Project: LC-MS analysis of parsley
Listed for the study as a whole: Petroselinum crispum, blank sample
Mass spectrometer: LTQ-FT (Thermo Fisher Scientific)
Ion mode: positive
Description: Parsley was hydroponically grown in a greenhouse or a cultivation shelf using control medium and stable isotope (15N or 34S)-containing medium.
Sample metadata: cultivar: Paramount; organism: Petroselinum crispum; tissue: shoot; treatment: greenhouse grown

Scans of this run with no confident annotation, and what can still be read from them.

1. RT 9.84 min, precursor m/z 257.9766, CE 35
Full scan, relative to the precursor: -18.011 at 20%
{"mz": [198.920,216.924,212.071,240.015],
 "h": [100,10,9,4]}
Reads as inorganic or metal-containing ion. (p = 0.65)

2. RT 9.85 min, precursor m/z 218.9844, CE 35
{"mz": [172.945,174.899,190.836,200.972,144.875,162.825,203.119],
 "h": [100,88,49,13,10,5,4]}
Reads as inorganic or metal-containing ion. (p = 0.65)

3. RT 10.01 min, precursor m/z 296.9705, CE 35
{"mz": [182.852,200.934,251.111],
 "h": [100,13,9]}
Reads as inorganic or metal-containing ion. (p = 0.65)

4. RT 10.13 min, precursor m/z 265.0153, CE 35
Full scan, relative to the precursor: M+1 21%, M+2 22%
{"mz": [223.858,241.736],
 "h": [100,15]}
Reads as inorganic or metal-containing ion. (p = 0.80)

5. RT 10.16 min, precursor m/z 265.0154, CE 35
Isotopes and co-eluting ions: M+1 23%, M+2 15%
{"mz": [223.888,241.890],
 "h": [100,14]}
Reads as inorganic or metal-containing ion. A better scan would help confirm this. (p = 0.78)

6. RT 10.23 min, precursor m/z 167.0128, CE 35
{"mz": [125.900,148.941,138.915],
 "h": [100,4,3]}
Reads as inorganic or metal-containing ion. (p = 0.65)

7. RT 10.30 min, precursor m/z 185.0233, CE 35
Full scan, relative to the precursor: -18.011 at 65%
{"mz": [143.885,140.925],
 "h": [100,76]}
Reads as inorganic or metal-containing ion. (p = 0.65)

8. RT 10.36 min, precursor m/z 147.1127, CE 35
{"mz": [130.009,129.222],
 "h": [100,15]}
Tentative composition C6H15N2O2+. Much of the strong signal is not assigned to this ion.

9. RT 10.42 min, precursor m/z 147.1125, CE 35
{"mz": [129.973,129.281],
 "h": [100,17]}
Tentative composition C6H15N2O2+. A better scan would help confirm this. Much of the strong signal is not assigned to this ion.

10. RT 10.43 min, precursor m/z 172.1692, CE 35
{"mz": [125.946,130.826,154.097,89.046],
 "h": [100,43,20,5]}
Tentative composition C10H22NO+. A better scan would help confirm this. Much of the strong signal is not assigned to this ion.

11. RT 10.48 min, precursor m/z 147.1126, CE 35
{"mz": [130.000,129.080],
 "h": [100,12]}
Tentative composition C6H15N2O2+. Much of the strong signal is not assigned to this ion.

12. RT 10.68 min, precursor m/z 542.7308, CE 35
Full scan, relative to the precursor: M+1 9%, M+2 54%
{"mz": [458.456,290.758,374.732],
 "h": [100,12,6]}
Reads as inorganic or metal-containing ion. A better scan would help confirm this. (p = 0.78)

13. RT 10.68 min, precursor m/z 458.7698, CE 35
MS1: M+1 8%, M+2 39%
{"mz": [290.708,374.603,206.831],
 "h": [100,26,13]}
Reads as inorganic or metal-containing ion. (p = 0.80)

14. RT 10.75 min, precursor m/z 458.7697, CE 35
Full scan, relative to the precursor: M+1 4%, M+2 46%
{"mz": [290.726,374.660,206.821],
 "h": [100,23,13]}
Reads as inorganic or metal-containing ion. (p = 0.65)

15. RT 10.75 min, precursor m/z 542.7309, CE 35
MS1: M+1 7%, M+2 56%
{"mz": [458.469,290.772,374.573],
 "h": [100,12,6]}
Reads as inorganic or metal-containing ion. A better scan would help confirm this. (p = 0.78)

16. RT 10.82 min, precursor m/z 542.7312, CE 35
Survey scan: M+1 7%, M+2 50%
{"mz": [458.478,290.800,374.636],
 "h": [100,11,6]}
Reads as inorganic or metal-containing ion. A better scan would help confirm this. (p = 0.78)

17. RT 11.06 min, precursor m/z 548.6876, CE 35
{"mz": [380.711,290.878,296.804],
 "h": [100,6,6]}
Reads as inorganic or metal-containing ion. (p = 0.65)

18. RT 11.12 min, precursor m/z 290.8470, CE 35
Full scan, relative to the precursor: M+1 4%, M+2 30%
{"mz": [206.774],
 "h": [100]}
Reads as inorganic or metal-containing ion. A better scan would help confirm this. (p = 0.78)

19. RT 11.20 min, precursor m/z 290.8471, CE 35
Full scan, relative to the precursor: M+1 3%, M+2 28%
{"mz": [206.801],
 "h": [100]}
Reads as inorganic or metal-containing ion. A better scan would help confirm this. (p = 0.78)

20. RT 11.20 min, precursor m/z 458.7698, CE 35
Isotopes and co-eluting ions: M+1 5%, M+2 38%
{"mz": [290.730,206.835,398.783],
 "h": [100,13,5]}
Reads as inorganic or metal-containing ion. A better scan would help confirm this. (p = 0.78)

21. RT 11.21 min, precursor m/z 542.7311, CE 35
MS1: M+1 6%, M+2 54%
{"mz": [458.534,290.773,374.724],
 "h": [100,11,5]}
Reads as inorganic or metal-containing ion. (p = 0.65)

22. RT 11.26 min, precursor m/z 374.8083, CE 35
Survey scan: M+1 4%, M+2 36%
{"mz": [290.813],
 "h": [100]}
Reads as inorganic or metal-containing ion. (p = 0.65)
